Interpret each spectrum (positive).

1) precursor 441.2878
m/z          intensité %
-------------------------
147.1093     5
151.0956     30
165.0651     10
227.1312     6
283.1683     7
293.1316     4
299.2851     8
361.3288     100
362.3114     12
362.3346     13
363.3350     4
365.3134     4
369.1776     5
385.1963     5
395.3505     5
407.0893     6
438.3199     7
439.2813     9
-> Tentatively 2-[2-(2-pentadecoxyethoxy)ethoxy]ethyl hydrogen sulfate, CCCCCCCCCCCCCCCOCCOCCOCCOS(=O)(=O)O or a related isomer (C21H44O7S, [M+H]+). This scan alone may not settle the call. Elutes at 426 s.
Candidates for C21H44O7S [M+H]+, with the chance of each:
2-[2-(2-pentadecoxyethoxy)ethoxy]ethyl hydrogen sulfate, CCCCCCCCCCCCCCCOCCOCCOCCOS(=O)(=O)O 64%
something else 36%
Peaks:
151.0956 = C6H15O4+
361.3288 = C21H45O4+

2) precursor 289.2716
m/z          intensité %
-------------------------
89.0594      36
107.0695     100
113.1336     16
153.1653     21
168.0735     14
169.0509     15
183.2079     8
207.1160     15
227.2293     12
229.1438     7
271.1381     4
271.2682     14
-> The ion is C17H37O3+. This scan alone may not settle the call. Elutes at 420 s.
Candidates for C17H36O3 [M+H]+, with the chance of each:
2-(2-tridecan-5-yloxyethoxy)ethanol, CCCCCCCCC(CCCC)OCCOCCO 8%
2-(2-tridecan-3-yloxyethoxy)ethanol, CCCCCCCCCCC(CC)OCCOCCO 4%
2-(2-tridecan-6-yloxyethoxy)ethanol, CCCCCCCC(CCCCC)OCCOCCO 4%
2-(2-tridecoxyethoxy)ethanol, CCCCCCCCCCCCCOCCOCCO 4%
something else 80%
Peaks:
107.0695 = C4H11O3+
113.1336 = C8H17+

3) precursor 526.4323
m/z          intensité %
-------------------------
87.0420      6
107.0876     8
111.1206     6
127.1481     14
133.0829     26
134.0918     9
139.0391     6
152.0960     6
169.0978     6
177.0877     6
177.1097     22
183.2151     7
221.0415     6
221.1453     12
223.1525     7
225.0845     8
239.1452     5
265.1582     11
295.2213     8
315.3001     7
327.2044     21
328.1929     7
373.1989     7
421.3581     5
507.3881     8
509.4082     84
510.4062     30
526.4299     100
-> Ion formula probably C27H60NO8+. This scan alone may not settle the call. Elutes at 415 s.

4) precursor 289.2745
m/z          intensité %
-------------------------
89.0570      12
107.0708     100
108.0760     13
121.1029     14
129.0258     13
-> Ion formula probably C17H37O3+. Elutes at 419 s.
Candidates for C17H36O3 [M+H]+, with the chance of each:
2-(2-tridecan-5-yloxyethoxy)ethanol, CCCCCCCCC(CCCC)OCCOCCO 10%
something else 90%
Peaks:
107.0708 = C4H11O3+

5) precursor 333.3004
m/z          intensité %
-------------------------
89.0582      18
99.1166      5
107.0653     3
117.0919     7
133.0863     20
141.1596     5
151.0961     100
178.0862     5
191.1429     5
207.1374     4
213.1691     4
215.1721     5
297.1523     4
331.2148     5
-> Ion C19H41O4+, likely [M+H]+ of C19H40O4; structure open. Likely class: Organooxygen compounds. This scan alone may not settle the call. Elutes at 418 s.
Candidates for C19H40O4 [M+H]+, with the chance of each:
2-[2-(2-tridecoxyethoxy)ethoxy]ethanol, CCCCCCCCCCCCCOCCOCCOCCO 35%
2-[2-(2-tridecan-6-yloxyethoxy)ethoxy]ethanol, CCCCCCCC(CCCCC)OCCOCCOCCO 6%
2-[2-[2-(2-pentyloctoxy)ethoxy]ethoxy]ethanol, CCCCCCC(CCCCC)COCCOCCOCCO 4%
2-[2-(2-tridecan-5-yloxyethoxy)ethoxy]ethanol, CCCCCCCCC(CCCC)OCCOCCOCCO 4%
something else 51%
Peaks:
99.1166 = C7H15+
117.0919 = C6H13O2+
151.0961 = C6H15O4+

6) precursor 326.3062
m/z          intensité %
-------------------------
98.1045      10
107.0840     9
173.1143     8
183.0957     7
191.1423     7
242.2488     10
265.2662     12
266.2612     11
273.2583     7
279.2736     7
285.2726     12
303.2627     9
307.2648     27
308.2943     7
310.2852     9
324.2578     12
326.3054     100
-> Ion formula probably C20H40NO2+. Elutes at 414 s.

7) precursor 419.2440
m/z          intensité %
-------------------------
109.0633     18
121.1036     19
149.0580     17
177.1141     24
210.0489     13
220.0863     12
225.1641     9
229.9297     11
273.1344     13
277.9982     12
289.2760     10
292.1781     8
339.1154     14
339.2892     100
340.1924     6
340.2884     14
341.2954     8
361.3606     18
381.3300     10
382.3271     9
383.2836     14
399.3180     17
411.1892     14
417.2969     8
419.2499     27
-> Ion formula probably C19H40NaO6S+. This scan alone may not settle the call. Elutes at 422 s.

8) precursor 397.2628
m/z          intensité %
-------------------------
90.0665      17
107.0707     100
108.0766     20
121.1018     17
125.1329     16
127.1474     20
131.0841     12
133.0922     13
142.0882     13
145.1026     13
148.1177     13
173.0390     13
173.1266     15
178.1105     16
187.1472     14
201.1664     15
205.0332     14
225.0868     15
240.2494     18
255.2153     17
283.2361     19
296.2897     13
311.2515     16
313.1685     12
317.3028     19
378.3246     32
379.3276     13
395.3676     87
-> The ion is C19H41O6S+. This scan alone may not settle the call. Elutes at 419 s.

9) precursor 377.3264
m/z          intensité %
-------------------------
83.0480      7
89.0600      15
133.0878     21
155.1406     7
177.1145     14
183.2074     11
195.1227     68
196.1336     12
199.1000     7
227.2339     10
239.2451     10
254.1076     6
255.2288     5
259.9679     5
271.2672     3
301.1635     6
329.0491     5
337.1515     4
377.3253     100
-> The ion is C21H45O5+. This scan alone may not settle the call. Elutes at 418 s.

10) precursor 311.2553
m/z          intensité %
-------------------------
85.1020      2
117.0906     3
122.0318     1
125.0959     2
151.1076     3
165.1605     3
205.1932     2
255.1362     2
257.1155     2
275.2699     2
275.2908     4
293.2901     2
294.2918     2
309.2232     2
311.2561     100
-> Ion formula probably C19H35O3+. This scan alone may not settle the call. Elutes at 419 s.

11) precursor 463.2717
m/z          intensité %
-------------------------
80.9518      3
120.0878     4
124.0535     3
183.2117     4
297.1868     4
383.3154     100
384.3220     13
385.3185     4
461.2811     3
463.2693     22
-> Tentatively 2-[2-(2-pentadecoxyethoxy)ethoxy]ethyl hydrogen sulfate, CCCCCCCCCCCCCCCOCCOCCOCCOS(=O)(=O)O or a related isomer (C21H44O7S, [M+Na]+). Likely class: Organic sulfuric acids and derivatives. Elutes at 426 s.
Candidates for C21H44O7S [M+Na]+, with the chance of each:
2-[2-(2-pentadecoxyethoxy)ethoxy]ethyl hydrogen sulfate, CCCCCCCCCCCCCCCOCCOCCOCCOS(=O)(=O)O 67%
something else 33%
Peaks:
383.3154 = C21H44NaO4+
463.2693 = C21H44NaO7S+ (precursor)

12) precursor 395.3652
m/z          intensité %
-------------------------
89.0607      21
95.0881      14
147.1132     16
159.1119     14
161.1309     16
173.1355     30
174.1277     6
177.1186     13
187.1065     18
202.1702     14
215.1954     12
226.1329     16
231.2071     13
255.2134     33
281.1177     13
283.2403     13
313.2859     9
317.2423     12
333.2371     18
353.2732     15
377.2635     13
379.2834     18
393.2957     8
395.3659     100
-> The ion is C29H47+. This scan alone may not settle the call. Some main peaks are unassigned, so the spectrum may be mixed. Elutes at 424 s.

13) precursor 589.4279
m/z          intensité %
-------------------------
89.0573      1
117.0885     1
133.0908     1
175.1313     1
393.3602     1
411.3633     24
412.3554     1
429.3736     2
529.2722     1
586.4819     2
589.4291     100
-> Ion formula probably C30H62NaO9+. This ion alone may not settle the call. Elutes at 431 s.

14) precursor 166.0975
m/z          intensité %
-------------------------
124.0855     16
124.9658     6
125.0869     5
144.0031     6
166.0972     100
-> Ion formula probably C8H12N3O+. This scan alone may not settle the call. Elutes at 423 s.

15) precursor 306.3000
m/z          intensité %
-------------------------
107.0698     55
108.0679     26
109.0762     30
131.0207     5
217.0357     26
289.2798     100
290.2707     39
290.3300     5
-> Ion formula probably C17H40NO3+. This ion alone may not settle the call. Some main peaks are unassigned, so the spectrum may be mixed. Elutes at 420 s.

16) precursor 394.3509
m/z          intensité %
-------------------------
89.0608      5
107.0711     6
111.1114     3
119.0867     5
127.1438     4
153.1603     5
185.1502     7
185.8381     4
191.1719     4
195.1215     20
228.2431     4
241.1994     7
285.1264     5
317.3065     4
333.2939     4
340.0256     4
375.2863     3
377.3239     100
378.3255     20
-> Ion C21H48NO5+, likely [M+NH4]+ of C21H44O5; structure open. Likely class: Organooxygen compounds. This scan alone may not settle the call. Elutes at 419 s.
Candidates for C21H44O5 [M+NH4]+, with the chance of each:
2-[2-[2-(2-tridecoxyethoxy)ethoxy]ethoxy]ethanol, CCCCCCCCCCCCCOCCOCCOCCOCCO 21%
2-[2-[2-[2-(11-methyldodecoxy)ethoxy]ethoxy]ethoxy]ethanol, CC(C)CCCCCCCCCCOCCOCCOCCOCCO 9%
CCCCCCCCCC(C)CCOCCOCCOCCOCCO (in silico) 3%
something else 67%
Peaks:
107.0711 = C4H11O3+
195.1215 = C8H19O5+
317.3065 = C19H41O3+
377.3239 = C21H45O5+

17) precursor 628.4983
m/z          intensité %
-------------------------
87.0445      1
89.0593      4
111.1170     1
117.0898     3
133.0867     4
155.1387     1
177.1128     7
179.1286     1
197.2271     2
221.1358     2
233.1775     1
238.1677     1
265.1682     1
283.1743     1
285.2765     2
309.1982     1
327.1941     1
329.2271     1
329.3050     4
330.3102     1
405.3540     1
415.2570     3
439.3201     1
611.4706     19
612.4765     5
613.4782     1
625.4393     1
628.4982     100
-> Ion C32H70NO10+, likely [M+NH4]+ of C32H66O10; structure open. Likely class: Organooxygen compounds. Elutes at 430 s.
Candidates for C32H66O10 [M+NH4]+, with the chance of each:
CCCCCCCCCCCCCCOCCOCCOCCOCCOCCOCCOCCOCCOCCO 44%
CCCCCCCCCCCCOCC(CC)OCCOCCOCCOCCOCCOCCOCCOCCO 6%
something else 50%
Peaks:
87.0445 = C4H7O2+
89.0593 = C4H9O2+
111.1170 = C8H15+
117.0898 = C6H13O2+
133.0867 = C6H13O3+
177.1128 = C8H17O4+
179.1286 = C8H19O4+
197.2271 = C14H29+
283.1743 = C12H27O7+
285.2765 = C18H37O2+
329.3050 = C20H41O3+
405.3540 = C23H49O5+
611.4706 = C32H67O10+
628.4982 = C32H70NO10+ (precursor)

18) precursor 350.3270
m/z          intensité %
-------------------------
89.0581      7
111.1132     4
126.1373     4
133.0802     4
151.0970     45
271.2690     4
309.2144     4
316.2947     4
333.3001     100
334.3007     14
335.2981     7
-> Tentatively 2-[2-(2-tridecoxyethoxy)ethoxy]ethanol, CCCCCCCCCCCCCOCCOCCOCCO or a related isomer (C19H40O4, [M+NH4]+). This scan alone may not settle the call. Elutes at 418 s.
Candidates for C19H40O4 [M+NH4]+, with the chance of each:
2-[2-(2-tridecoxyethoxy)ethoxy]ethanol, CCCCCCCCCCCCCOCCOCCOCCO 60%
something else 40%
Peaks:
151.0970 = C6H15O4+
333.3001 = C19H41O4+

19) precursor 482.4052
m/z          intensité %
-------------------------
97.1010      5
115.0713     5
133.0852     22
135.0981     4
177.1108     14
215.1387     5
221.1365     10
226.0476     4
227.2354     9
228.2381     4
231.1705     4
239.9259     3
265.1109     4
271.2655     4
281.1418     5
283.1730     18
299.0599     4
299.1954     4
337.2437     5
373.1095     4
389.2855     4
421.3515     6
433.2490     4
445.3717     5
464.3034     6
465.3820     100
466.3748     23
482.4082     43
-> Ion formula probably C25H56NO7+. This ion alone may not settle the call. Elutes at 416 s.

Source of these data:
Source: Homo sapiens
Instrument: maXis
Preparation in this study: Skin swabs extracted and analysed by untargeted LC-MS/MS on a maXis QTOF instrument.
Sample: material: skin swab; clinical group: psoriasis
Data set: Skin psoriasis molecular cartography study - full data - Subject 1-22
